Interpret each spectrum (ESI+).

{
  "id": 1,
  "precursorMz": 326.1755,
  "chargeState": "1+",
  "ms2": {"326.1746": [999, "C20H24NO3+ precursor"],"58.0655": [527, "C3H8N+"],"308.1646": [444, "C20H22NO2+ (H2O lost)"],"89.0597": 195,"235.1117": [131, "C17H15O+ (C3H9NO2 lost)"],"290.1546": [98, "C20H20NO+ (2 H2O lost)"],"72.0808": [97, "C4H10N+"],"69.9664": 92,"133.0859": 91,"98.9843": 48,"87.0440": [40, "C4H7O2+"],"308.1317": 37,"81.0696": [31, "C6H9+"],"99.0436": [28, "C5H7O2+"],"95.0857": [26, "C7H11+"],"225.0912": [25, "C15H13O2+ (C5H11NO lost)"],"139.0747": [24, "C8H11O2+ (C12H13NO lost)"],"123.0803": [22, "C8H11O+"]}
}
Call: Likely formula C20H23NO3 ([M+H]+, ion C20H24NO3+). tR 3.3 min.

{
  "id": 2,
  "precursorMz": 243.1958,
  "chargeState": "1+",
  "ms2": {"113.0600": [999, "C6H9O2+ (C8H18O lost)"],"95.0855": [561, "C7H11+ (C7H16O3 lost)"],"219.9483": 503,"123.0808": [485, "C8H11O+ (C6H16O2 lost)"],"81.0701": [478, "C6H9+ (C8H18O3 lost)"],"196.9329": 391,"57.0702": [342, "C4H9+ (C10H18O3 lost)"],"109.1014": [341, "C8H13+ (C6H14O3 lost)"],"71.0492": [320, "C4H7O+ (C10H20O2 lost)"],"69.0699": [319, "C5H9+ (C9H18O3 lost)"],"97.1011": [292, "C7H13+ (C7H14O3 lost)"],"83.0857": [282, "C6H11+ (C8H16O3 lost)"],"139.9825": 269,"207.1025": 248,"67.0545": [224, "C5H7+ (C9H20O3 lost)"],"85.0648": [221, "C5H9O+ (C9H18O2 lost)"],"207.1381": 135,"123.1168": [133, "C9H15+ (C5H12O3 lost)"],"91.0542": [129, "C7H7+ (C7H20O3 lost)"],"141.0915": [120, "C8H13O2+ (C6H14O lost)"],"151.0754": 116,"232.9338": 116}
}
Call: Likely formula C14H26O3 ([M+H]+, ion C14H27O3+). tR 1.9 min.

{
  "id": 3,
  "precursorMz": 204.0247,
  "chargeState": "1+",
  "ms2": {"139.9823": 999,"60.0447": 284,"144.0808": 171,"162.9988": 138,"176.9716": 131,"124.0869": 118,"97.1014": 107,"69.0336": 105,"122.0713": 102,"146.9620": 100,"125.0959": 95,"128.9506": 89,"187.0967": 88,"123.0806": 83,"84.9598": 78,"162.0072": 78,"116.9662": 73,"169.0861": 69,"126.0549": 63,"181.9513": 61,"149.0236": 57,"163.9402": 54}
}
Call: No annotation. tR 2.8 min.

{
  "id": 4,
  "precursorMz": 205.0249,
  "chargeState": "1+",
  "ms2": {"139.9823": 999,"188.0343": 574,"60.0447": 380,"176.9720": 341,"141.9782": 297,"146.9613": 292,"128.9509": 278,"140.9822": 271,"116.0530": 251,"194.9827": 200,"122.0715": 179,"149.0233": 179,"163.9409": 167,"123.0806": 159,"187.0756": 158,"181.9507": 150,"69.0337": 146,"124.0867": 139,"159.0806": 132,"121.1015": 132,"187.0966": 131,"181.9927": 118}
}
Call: Low-mass fragments fit 69.0337 C4H5O+. tR 2.7 min.

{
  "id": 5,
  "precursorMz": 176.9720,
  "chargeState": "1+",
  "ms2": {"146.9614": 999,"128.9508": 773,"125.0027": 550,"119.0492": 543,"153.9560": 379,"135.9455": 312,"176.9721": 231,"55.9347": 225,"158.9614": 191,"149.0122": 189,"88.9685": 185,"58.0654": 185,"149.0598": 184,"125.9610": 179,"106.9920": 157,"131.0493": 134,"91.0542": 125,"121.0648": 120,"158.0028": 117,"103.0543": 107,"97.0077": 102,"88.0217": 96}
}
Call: Probably not a sample metabolite as such: iron adduct ion, FeC3H7NO4+. tR 2.1 min.

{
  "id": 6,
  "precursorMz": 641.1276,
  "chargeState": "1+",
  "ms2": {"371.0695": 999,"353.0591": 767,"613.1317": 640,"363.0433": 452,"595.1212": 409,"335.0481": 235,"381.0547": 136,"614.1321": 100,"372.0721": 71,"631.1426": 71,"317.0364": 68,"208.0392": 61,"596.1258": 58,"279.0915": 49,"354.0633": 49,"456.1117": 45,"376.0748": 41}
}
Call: Mass differences fit CO to 613.1317, CH2O2 to 595.1212. tR 2.5 min.

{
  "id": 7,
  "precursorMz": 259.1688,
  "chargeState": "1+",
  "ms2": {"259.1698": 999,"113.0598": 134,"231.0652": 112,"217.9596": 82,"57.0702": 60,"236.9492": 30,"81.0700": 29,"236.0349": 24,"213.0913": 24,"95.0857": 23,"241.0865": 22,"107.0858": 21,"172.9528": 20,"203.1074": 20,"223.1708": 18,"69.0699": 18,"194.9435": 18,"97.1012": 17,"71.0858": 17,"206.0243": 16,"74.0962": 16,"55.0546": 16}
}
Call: Low-mass fragments fit 113.0598 C6H9O2+, 107.0858 C8H11+, 97.1012 C7H13+, 95.0857 C7H11+, 81.0700 C6H9+, 74.0962 C4H12N+, 71.0858 C5H11+, 69.0699 C5H9+, 57.0702 C4H9+, 55.0546 C4H7+. tR 2.1 min.

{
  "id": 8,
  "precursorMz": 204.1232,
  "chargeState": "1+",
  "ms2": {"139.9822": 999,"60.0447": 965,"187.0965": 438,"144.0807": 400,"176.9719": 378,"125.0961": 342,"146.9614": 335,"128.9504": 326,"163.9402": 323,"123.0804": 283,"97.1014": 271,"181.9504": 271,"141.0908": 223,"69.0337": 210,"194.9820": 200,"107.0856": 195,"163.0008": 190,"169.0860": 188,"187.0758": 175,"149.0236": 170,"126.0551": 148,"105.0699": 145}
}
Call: The ion is C9H18NO4+. tR 1.7 min.

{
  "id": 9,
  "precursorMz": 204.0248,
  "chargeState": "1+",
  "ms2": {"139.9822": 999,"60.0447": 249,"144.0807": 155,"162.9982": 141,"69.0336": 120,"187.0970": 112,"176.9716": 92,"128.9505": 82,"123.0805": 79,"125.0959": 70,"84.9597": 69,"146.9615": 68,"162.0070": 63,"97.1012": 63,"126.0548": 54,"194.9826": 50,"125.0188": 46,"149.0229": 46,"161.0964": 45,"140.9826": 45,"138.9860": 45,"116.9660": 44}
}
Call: No confident match or formula. tR 3.1 min.

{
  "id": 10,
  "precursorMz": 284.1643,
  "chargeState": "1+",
  "ms2": {"284.1644": [999, "C18H22NO2+ precursor"],"239.1071": [217, "C16H15O2+ (C2H7N lost)"],"58.0654": [102, "C3H8N+"],"89.0598": 98,"133.0859": 62,"239.1470": 52,"57.0703": [50, "C4H9+"],"71.0858": [45, "C5H11+"],"69.0699": [36, "C5H9+"],"83.0856": [34, "C6H11+"],"109.1015": [34, "C8H13+ (C10H9NO2 lost)"],"95.0855": [33, "C7H11+ (C11H11NO2 lost)"],"81.0701": [33, "C6H9+"],"238.0865": 27,"55.0545": [27, "C4H7+"],"107.0854": [26, "C8H11+ (C10H11NO2 lost)"],"149.1325": [24, "C11H17+ (C7H5NO2 lost)"],"135.1166": [24, "C10H15+ (C8H7NO2 lost)"],"221.0963": [24, "C16H13O+ (C2H9NO lost)"],"97.1011": [23, "C7H13+ (C11H9NO2 lost)"],"85.1011": [23, "C6H13+ (C12H9NO2 lost)"],"67.0543": [23, "C5H7+"]}
}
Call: Likely formula C18H21NO2 ([M+H]+, ion C18H22NO2+). tR 2.6 min.

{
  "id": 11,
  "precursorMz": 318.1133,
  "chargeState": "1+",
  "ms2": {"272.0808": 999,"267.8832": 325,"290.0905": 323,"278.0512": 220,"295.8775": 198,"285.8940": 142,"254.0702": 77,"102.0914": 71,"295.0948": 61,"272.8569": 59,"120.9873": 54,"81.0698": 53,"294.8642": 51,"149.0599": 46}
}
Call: Low-mass fragments fit 102.0914 C5H12NO+, 81.0698 C6H9+. tR 2.0 min.

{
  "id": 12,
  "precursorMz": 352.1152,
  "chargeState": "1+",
  "ms2": {"308.1259": [999, "C17H19NNaO3+ (CO2 lost)"],"262.0844": [163, "C15H13NNaO2+ (C3H6O3 lost)"],"309.1298": 95,"280.0952": [62, "C15H15NNaO3+ (C3H4O2 lost)"]}
}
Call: Best ion formula, uncertain: C18H19NNaO5+. This ion alone may not settle the call. tR 2.8 min.

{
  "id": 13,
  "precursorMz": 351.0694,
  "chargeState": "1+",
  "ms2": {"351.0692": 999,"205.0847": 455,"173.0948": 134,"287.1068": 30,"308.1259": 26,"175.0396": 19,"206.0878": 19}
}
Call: Unassigned. tR 2.9 min.

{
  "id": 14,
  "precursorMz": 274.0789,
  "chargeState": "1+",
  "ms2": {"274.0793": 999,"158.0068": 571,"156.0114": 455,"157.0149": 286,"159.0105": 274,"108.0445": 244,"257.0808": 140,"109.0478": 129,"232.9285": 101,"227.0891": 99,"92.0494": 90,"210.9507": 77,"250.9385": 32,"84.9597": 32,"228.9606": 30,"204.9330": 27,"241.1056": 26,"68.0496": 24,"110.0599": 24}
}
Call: Low-mass fragments fit 108.0445 C6H6NO+, 92.0494 C6H6N+. tR 2.8 min.

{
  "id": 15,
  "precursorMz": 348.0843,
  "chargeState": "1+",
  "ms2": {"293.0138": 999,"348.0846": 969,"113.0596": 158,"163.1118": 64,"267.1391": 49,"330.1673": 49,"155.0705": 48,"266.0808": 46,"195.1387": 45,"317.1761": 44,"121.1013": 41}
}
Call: The ion is C18H15NNaO5+. This ion alone may not settle the call. tR 2.9 min.

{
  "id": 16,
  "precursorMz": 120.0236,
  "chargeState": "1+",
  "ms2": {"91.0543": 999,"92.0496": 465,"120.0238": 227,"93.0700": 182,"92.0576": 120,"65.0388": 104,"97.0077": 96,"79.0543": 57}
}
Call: Unknown. tR 2.4 min.

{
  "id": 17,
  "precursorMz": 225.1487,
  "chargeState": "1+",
  "ms2": {"95.0855": [999, "C7H11+ (C6H10O3 lost)"],"207.1381": [871, "C13H19O2+ (H2O lost)"],"135.0442": 839,"123.0441": [766, "C7H7O2+ (C6H14O lost)"],"225.1461": [760, "C13H21O3+ precursor"],"202.0390": 754,"207.1011": 739,"109.1014": [703, "C8H13+ (C5H8O3 lost)"],"84.9597": 701,"165.0912": [689, "C10H13O2+ (C3H8O lost)"],"93.0700": [681, "C7H9+ (C6H12O3 lost)"],"81.0698": [670, "C6H9+ (C7H12O3 lost)"],"165.0546": 653,"184.9697": 621,"162.0075": 617,"83.0856": [504, "C6H11+ (C7H10O3 lost)"],"57.0701": [501, "C4H9+ (C9H12O3 lost)"],"99.0441": [488, "C5H7O2+ (C8H14O lost)"],"69.0700": [487, "C5H9+ (C8H12O3 lost)"],"179.1061": [461, "C11H15O2+ (C2H6O lost)"],"207.0654": 438,"119.0856": [429, "C9H11+ (C4H10O3 lost)"]}
}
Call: Likely formula C13H20O3 ([M+H]+, ion C13H21O3+). tR 2.2 min.

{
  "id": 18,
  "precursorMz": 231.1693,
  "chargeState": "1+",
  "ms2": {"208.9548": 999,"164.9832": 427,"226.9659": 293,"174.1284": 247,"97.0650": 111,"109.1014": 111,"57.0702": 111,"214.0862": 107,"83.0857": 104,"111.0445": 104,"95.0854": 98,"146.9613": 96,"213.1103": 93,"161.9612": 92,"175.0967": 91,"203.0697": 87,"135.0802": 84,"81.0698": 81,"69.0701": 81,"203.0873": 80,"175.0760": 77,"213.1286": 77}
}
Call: Low-mass fragments fit 109.1014 C8H13+, 97.0650 C6H9O+, 95.0854 C7H11+, 83.0857 C6H11+, 81.0698 C6H9+, 69.0701 C5H9+, 57.0702 C4H9+. tR 2.3 min.

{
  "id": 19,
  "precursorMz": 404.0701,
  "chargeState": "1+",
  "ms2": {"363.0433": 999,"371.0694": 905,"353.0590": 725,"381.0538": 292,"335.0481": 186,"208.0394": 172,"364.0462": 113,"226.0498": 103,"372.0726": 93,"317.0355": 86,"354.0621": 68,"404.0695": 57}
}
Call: Formula candidates: C20H16ClFNO5+ (64% of fragment height). tR 2.4 min.

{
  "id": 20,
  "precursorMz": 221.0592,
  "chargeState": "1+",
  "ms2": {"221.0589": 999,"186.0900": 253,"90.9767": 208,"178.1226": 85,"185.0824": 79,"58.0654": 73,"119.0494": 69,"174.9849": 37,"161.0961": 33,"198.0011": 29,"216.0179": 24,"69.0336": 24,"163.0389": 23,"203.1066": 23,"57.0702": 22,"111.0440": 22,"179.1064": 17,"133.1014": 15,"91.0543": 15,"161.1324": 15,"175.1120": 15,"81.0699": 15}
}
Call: Best ion formula, uncertain: C10H10ClN4+. The call may need more than this one scan. tR 3.1 min.

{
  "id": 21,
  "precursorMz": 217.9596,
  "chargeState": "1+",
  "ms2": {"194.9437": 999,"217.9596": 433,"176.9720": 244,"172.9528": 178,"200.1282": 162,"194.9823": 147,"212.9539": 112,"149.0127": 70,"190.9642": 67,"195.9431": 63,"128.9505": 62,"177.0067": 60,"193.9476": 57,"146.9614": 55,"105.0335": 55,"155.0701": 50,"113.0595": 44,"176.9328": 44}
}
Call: Likely inorganic or metal-containing ion. tR 1.8 min.

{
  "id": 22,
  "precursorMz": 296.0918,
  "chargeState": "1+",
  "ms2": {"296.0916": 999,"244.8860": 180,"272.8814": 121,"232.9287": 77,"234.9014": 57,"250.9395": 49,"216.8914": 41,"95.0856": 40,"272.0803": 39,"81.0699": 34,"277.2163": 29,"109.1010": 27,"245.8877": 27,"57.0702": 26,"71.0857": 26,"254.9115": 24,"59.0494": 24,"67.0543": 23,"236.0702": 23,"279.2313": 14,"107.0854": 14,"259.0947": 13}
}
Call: Mass differences fit C2H4O2 to 236.0702. Low-mass fragments fit 95.0856 C7H11+, 81.0699 C6H9+, 71.0857 C5H11+, 67.0543 C5H7+, 59.0494 C3H7O+, 57.0702 C4H9+. tR 1.9 min.

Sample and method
Instrument: Q Exactive
Study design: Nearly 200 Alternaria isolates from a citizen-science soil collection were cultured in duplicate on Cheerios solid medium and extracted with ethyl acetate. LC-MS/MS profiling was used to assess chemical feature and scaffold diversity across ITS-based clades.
Extract: ethyl acetate
Run type: standard
Method: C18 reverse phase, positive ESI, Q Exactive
Data set: Chemical and Genetic Fungal Diversity
